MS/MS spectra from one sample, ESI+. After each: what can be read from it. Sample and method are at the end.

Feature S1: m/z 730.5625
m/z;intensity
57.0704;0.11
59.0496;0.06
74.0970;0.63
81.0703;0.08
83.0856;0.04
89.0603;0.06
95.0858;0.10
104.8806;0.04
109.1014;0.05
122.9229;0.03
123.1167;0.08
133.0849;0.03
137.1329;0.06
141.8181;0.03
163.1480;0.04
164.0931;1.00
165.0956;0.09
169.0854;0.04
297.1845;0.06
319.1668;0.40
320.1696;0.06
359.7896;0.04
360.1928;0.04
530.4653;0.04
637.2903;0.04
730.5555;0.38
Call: Low-mass fragments fit 164.0931 C7H10N5+, 137.1329 C10H17+, 123.1167 C9H15+, 95.0858 C7H11+, 89.0603 C4H9O2+, 81.0703 C6H9+, 74.0970 C4H12N+, 59.0496 C3H7O+, 57.0704 C4H9+. No formula scored well. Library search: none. RT = 665 s

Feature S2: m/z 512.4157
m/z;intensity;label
57.0705;0.09;C4H9+
71.0860;0.04;C5H11+
74.0970;0.28;
81.0705;0.02;
83.9272;0.02;
87.0443;0.03;
89.0601;1.00;C4H9O2+
90.0632;0.03;
90.9772;0.02;
109.1005;0.02;
121.1017;0.03;
133.0859;0.47;C6H13O3+
134.0895;0.04;
141.1271;0.03;
177.1118;0.07;C8H17O4+
178.1332;0.02;
183.1378;0.13;C11H19O2+
251.2364;0.03;
256.2635;0.04;
279.2325;0.03;
283.2645;0.03;
303.3251;0.04;
323.0222;0.02;
327.1999;0.05;
Call: Tentative composition C26H58NO8+. (p = 0.89). RT = 657 s

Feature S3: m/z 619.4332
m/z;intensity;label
54.9486;0.03;
57.0706;0.11;C4H9+
69.0804;0.03;
73.0293;0.06;C3H5O2+
74.0970;0.67;
75.1001;0.04;
84.8964;0.03;
89.0605;0.04;
303.3132;0.06;
319.2242;0.79;C18H32NaO3+
319.2659;0.06;
320.2278;0.20;
333.9692;0.03;
619.4354;1.00;C38H60NaO5+ precursor
Call: Tentative composition C38H60NaO5+. This ion alone may not settle the call. (p = 0.75). RT = 658 s

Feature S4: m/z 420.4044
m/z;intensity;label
57.0706;0.24;C4H9+
71.0862;0.11;C5H11+
74.0970;1.00;
75.1003;0.04;
80.9484;0.13;
85.1018;0.05;C6H13+
89.0602;0.42;
90.0637;0.03;
90.9772;0.16;
133.0864;0.15;
151.0963;0.08;C6H15O4+
158.1081;0.03;
194.1595;0.03;
216.9221;0.05;
360.0546;0.03;
379.2623;0.43;
380.2655;0.12;
Call: Composition C24H54NO4+; not identified further. Class: Organooxygen compounds. A better scan would help confirm this. (p = 0.96). RT = 665 s

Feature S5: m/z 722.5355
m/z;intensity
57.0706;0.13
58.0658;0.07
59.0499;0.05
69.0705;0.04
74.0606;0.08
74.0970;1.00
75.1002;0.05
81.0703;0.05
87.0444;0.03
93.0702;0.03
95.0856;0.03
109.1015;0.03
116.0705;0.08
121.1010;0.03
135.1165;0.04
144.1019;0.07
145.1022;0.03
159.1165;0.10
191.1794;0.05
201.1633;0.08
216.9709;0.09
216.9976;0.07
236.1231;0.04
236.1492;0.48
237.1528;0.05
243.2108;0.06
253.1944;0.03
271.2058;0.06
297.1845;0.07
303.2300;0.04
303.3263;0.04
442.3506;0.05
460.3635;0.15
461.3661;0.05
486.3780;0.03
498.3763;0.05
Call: Low-mass fragments fit 144.1019 C7H14NO2+, 116.0705 C5H10NO2+, 74.0970 C4H12N+, 74.0606 C3H8NO+. No formula scored well. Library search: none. RT = 658 s

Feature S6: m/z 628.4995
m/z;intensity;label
57.0704;0.12;C4H9+
60.0458;0.04;
73.0070;0.04;
74.0970;0.71;
75.1002;0.04;
87.0442;0.05;C4H7O2+
89.0602;1.00;C4H9O2+
117.0914;0.05;C6H13O2+
133.0860;0.45;C6H13O3+
177.1117;0.12;C8H17O4+
303.3443;0.09;
322.0948;0.04;
Call: Tentative composition C32H70NO10+. (p = 0.88). RT = 664 s

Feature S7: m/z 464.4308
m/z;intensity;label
57.0706;0.23;C4H9+
71.0861;0.09;C5H11+
74.0970;1.00;
75.1001;0.04;
83.0857;0.03;
85.1014;0.07;C6H13+
89.0602;0.41;
107.0700;0.04;
112.9777;0.02;
133.0862;0.14;
195.1226;0.08;C8H19O5+
303.3347;0.04;
319.1649;0.03;
Call: Composition C26H58NO5+; not identified further. A better scan would help confirm this. (p = 0.97). RT = 663 s

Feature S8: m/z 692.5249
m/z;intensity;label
57.0705;0.11;C4H9+
74.0970;1.00;
75.1001;0.04;
155.0859;0.03;
159.1170;0.03;
173.1328;0.02;
191.1798;0.02;
211.1475;0.06;C16H19+
217.2707;0.06;
253.1949;0.20;C19H25+
254.1988;0.04;
299.2002;0.12;C20H27O2+
300.2041;0.04;
Call: Tentative composition C44H70NO5+. (p = 0.67). RT = 659 s

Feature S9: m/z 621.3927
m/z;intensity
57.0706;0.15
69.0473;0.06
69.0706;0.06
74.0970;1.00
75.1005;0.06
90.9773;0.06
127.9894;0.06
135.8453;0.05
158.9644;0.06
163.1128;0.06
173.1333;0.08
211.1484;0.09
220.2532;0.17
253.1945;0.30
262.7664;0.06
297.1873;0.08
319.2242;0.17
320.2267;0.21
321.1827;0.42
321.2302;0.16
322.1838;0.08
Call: Low-mass fragments fit 173.1333 C13H17+, 74.0970 C4H12N+. No formula scored well. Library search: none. RT = 656 s

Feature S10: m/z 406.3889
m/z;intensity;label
57.0706;0.15;C4H9+
73.8814;0.03;
74.0971;1.00;
75.1003;0.03;
78.0046;0.03;
89.0603;0.30;
133.0858;0.11;
135.0027;0.03;
195.1224;0.10;
216.9013;0.15;
216.9274;0.08;
224.8632;0.03;
303.3312;0.07;
357.7774;0.03;
Call: Tentative composition C23H52NO4+. (p = 0.78). RT = 660 s

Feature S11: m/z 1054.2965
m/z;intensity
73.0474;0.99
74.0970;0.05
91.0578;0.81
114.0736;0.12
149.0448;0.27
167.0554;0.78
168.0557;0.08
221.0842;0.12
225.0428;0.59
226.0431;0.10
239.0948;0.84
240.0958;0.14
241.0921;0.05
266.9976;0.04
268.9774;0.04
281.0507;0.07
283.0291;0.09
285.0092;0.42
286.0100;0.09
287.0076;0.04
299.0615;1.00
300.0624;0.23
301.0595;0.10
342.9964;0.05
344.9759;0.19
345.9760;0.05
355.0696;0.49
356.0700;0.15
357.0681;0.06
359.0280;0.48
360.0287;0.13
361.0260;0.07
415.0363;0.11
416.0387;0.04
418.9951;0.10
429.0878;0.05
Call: Likely siloxane background ion. (p = 0.95). RT = 657 s

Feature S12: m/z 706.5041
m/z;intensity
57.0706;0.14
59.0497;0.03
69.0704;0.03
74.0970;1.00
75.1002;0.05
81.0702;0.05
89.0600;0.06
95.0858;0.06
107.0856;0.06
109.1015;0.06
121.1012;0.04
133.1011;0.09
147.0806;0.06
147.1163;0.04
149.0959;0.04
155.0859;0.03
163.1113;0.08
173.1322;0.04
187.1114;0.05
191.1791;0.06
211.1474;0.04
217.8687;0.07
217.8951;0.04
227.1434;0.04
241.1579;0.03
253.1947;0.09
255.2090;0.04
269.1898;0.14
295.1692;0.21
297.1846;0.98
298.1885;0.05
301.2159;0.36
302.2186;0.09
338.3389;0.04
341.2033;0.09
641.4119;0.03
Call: Low-mass fragments fit 133.1011 C10H13+, 109.1015 C8H13+, 107.0856 C8H11+, 95.0858 C7H11+, 89.0600 C4H9O2+, 74.0970 C4H12N+. No formula scored well. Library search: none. RT = 658 s

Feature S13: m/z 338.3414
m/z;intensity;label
55.0549;0.36;C4H7+
57.0705;0.79;C4H9+
67.0549;0.18;C5H7+
69.0705;1.00;C5H9+
71.0861;0.51;C5H11+
74.0970;0.11;C4H12N+
79.0547;0.07;C6H7+
81.0704;0.39;C6H9+
83.0496;0.06;C5H7O+
83.0860;0.91;C6H11+
85.1016;0.22;C6H13+
86.0606;0.14;C4H8NO+
93.0702;0.20;C7H9+
95.0859;0.43;C7H11+
97.0652;0.21;C6H9O+
97.1015;0.74;C7H13+
100.0760;0.23;C5H10NO+
107.0858;0.16;C8H11+
109.1014;0.28;C8H13+
111.0805;0.21;C7H11O+
111.1171;0.31;C8H15+
114.0915;0.21;C6H12NO+
121.1014;0.26;C9H13+
123.1170;0.11;C9H15+
125.0961;0.15;C8H13O+
125.1324;0.11;C9H17+
128.1070;0.13;C7H14NO+
135.1168;0.29;C10H15+
139.1114;0.10;C9H15O+
142.1227;0.08;C8H16NO+
149.1325;0.21;C11H17+
163.1481;0.11;C12H19+
177.1636;0.07;C13H21+
303.3039;0.17;
321.3145;0.15;
338.3409;0.28;C22H44NO+ precursor
Call: C22H44NO+; most likely C22H43NO as [M+H]+. No structure assigned. (p = 0.93). RT = 663 s

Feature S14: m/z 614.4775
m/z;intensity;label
57.0706;0.12;C4H9+
67.0549;0.06;C5H7+
69.0706;0.10;C5H9+
71.0861;0.05;C5H11+
74.0970;0.55;
81.0704;0.10;C6H9+
83.0859;0.08;C6H11+
87.0445;0.05;C4H7O2+
89.0602;0.96;
90.0637;0.04;
93.0701;0.05;C7H9+
95.0861;0.11;C7H11+
107.0858;0.04;C8H11+
109.1015;0.07;C8H13+
121.1013;0.08;C9H13+
123.1168;0.05;C9H15+
131.0858;0.05;C10H11+
133.0861;0.38;
135.1168;0.10;C10H15+
137.1319;0.04;C10H17+
153.1270;0.12;C10H17O+
159.1168;0.04;
173.1325;1.00;C13H17+
174.1355;0.13;
177.1122;0.11;
183.1381;0.09;C11H19O2+
185.1331;0.13;C14H17+
233.2263;0.11;C17H29+
243.2105;0.05;C18H27+
251.2371;0.03;
255.2099;0.05;
261.2207;0.06;C18H29O+
279.2321;0.32;C18H31O2+
280.2350;0.07;
297.2426;0.04;
319.2265;0.03;
Call: Tentative composition C38H64NO5+. (p = 0.76). RT = 657 s

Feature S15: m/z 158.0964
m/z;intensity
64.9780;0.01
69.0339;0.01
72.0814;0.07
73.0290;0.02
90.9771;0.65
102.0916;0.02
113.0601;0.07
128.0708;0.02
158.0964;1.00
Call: Composition C11H12N+; not identified further. May be an in-source fragment. RT = 659 s

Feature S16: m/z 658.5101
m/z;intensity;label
57.0704;0.10;C4H9+
74.0970;0.87;
81.0702;0.03;
87.0443;0.06;C4H7O2+
89.0602;0.70;C4H9O2+
89.9419;0.03;
90.0634;0.04;
109.1004;0.03;
123.1164;0.03;
133.0859;0.37;C6H13O3+
134.0886;0.04;
177.1120;0.06;C8H17O4+
247.1680;0.03;
296.8995;0.03;
297.1835;0.09;
298.1886;0.03;
306.2801;0.04;
308.2961;0.03;
319.1664;1.00;
320.1697;0.25;
360.1927;0.09;
Call: Composition C33H72NO11+; not identified further. A better scan would help confirm this. (p = 0.95). RT = 658 s

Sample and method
Source given for the study: environmental samples
Mass spectrometer: Q Exactive HF
Preparation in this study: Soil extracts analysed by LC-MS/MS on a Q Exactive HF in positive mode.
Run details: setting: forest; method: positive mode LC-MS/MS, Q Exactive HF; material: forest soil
Study: Tuebingen Forest Soil Meta-Metabolome
